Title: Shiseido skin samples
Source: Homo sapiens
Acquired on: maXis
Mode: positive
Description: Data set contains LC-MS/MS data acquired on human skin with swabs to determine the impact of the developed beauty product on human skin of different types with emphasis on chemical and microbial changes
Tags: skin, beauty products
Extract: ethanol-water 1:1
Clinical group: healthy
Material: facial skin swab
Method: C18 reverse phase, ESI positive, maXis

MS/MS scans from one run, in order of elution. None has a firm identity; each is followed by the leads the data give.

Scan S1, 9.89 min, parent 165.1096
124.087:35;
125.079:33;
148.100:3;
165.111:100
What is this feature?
Tentative composition C6H14N4Na+. A better scan would help confirm this. Estimated probability 0.77.

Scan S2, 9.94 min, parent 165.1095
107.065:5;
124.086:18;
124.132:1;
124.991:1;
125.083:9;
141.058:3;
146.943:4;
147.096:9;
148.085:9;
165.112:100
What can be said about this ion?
Tentative composition C6H14N4Na+. A better scan would help confirm this.

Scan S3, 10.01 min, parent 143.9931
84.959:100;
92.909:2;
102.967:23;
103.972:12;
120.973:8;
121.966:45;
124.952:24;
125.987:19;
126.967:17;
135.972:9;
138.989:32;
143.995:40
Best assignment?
Likely inorganic or metal-containing ion. Estimated probability 0.80.
